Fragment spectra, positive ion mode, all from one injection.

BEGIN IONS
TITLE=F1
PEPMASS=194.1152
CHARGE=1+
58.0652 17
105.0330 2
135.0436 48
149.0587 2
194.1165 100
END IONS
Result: Likely formula C11H15NO2 ([M+H]+, ion C11H16NO2+). Confidence 0.85. tR 349 s.
Peaks: 58.0652 C3H8N+; 105.0330 C7H5O+; 135.0436 C8H7O2+; 149.0587 C9H9O2+; 194.1165 C11H16NO2+ (precursor)
Ranked candidates for C11H15NO2 [M+H]+: Butyl 4-aminobenzoate, CCCCOC(=O)c1ccc(N)cc1: 26%; something else: 74%

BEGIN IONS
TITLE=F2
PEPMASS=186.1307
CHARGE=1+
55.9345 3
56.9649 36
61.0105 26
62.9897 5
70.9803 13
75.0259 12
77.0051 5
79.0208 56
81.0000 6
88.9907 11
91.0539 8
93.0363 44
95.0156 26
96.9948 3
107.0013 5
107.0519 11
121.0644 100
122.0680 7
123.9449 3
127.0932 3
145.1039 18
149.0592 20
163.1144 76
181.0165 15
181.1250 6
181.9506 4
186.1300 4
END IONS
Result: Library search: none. No confident formula. tR 348 s.

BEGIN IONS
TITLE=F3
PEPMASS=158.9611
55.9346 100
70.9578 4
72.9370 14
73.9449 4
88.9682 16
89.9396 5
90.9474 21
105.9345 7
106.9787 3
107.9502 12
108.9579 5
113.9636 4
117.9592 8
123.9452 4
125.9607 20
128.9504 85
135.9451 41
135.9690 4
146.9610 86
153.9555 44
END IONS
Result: Likely inorganic or metal-containing ion. Confidence 0.80. tR 342 s.

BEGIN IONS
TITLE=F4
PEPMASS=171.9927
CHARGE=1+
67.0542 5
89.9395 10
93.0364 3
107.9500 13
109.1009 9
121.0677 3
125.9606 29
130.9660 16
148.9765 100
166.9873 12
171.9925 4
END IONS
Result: Likely inorganic or metal-containing ion. Confidence 0.80. tR 354 s.

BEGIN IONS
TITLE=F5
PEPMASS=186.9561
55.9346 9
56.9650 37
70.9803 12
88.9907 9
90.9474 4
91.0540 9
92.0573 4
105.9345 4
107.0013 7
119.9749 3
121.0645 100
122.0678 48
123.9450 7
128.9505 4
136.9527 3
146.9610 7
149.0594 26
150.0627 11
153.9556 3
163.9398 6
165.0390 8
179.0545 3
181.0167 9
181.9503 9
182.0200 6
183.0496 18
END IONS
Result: Likely inorganic or metal-containing ion. This scan alone may not settle the call. Confidence 0.78. tR 344 s.

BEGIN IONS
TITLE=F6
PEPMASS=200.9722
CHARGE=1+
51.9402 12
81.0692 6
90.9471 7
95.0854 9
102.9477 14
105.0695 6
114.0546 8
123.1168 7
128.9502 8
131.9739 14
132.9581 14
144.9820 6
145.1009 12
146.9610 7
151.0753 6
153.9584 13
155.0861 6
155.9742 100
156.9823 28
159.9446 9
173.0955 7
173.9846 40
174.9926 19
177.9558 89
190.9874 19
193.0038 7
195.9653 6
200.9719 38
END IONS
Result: Likely inorganic or metal-containing ion. Confidence 0.80. tR 349 s.

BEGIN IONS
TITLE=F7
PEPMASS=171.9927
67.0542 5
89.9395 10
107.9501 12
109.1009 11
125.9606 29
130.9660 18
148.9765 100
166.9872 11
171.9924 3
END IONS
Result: Likely inorganic or metal-containing ion. Confidence 0.80. tR 348 s.

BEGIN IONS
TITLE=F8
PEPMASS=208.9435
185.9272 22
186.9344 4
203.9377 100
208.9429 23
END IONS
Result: Likely inorganic or metal-containing ion. Confidence 0.80. tR 354 s.

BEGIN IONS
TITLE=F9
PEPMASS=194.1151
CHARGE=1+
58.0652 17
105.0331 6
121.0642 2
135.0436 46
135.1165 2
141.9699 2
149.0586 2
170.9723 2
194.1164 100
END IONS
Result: Likely formula C11H15NO2 ([M+H]+, ion C11H16NO2+). Confidence 0.85. tR 340 s.
Peaks: 58.0652 C3H8N+; 105.0331 C7H5O+; 135.0436 C8H7O2+; 149.0586 C9H9O2+; 194.1164 C11H16NO2+ (precursor)
Ranked candidates for C11H15NO2 [M+H]+: Butyl 4-aminobenzoate, CCCCOC(=O)c1ccc(N)cc1: 26%; something else: 74%

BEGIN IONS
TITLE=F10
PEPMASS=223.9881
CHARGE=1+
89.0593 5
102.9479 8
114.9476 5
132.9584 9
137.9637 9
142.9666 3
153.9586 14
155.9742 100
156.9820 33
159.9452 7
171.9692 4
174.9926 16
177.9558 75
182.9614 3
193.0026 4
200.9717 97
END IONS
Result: Likely inorganic or metal-containing ion. Confidence 0.80. tR 350 s.

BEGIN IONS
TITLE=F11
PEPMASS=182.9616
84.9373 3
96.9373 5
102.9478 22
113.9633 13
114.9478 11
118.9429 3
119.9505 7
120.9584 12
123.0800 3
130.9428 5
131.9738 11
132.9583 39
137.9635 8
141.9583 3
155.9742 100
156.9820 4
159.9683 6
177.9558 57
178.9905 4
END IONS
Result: Likely inorganic or metal-containing ion. Confidence 0.80. tR 352 s.

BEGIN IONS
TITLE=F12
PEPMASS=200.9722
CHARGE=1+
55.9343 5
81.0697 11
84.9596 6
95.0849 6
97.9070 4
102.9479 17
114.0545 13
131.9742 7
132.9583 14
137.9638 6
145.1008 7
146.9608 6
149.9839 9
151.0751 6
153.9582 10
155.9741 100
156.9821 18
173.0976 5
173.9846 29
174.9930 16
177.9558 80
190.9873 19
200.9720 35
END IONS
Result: Likely inorganic or metal-containing ion. Confidence 0.80. tR 355 s.

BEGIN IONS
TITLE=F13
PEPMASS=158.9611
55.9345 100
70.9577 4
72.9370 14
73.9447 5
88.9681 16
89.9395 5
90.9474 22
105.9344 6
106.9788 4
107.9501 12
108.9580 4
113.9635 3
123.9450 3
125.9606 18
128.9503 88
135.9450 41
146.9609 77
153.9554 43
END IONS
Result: Likely inorganic or metal-containing ion. Confidence 0.80. tR 349 s.

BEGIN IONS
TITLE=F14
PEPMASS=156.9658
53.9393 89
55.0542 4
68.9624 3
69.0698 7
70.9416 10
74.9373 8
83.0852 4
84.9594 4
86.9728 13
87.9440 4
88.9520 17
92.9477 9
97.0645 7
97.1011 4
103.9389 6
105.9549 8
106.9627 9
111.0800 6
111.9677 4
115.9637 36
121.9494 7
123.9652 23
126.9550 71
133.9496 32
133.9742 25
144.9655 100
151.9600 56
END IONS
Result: Likely inorganic or metal-containing ion. Confidence 0.80. tR 353 s.

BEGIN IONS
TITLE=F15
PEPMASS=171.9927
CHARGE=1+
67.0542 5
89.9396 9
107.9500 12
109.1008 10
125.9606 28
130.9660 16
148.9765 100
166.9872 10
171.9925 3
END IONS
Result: Likely inorganic or metal-containing ion. Confidence 0.80. tR 341 s.

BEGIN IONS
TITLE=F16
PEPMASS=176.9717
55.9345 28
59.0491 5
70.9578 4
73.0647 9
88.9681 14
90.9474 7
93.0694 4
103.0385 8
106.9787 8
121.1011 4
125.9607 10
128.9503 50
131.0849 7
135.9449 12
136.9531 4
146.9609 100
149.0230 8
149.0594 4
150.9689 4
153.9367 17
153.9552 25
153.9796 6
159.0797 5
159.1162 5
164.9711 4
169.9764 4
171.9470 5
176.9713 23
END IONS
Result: Likely inorganic or metal-containing ion. Confidence 0.80. tR 354 s.

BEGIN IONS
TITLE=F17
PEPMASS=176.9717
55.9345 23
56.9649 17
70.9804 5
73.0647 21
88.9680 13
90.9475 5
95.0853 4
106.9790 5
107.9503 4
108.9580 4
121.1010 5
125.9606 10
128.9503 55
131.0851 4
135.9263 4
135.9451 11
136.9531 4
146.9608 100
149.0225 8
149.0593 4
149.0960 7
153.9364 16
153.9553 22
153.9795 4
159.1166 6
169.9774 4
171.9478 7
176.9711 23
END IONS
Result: Likely inorganic or metal-containing ion. Confidence 0.80. tR 348 s.

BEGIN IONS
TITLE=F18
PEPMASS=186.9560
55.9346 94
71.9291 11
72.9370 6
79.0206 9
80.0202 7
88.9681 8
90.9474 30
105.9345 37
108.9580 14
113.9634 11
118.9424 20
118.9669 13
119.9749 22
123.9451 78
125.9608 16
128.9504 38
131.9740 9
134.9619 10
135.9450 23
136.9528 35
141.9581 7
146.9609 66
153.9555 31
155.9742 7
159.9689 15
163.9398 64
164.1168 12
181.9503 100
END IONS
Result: Likely inorganic or metal-containing ion. Confidence 0.80. tR 351 s.

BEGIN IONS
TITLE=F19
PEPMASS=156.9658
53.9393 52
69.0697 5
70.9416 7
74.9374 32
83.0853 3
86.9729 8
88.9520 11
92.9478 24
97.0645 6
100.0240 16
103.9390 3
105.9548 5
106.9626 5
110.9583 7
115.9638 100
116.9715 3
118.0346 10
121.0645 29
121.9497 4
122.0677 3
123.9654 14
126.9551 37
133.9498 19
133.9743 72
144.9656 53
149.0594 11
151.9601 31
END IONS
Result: Likely inorganic or metal-containing ion. Confidence 0.80. tR 342 s.

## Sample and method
Run type: pooled QC
Method: laboratory 16
Project: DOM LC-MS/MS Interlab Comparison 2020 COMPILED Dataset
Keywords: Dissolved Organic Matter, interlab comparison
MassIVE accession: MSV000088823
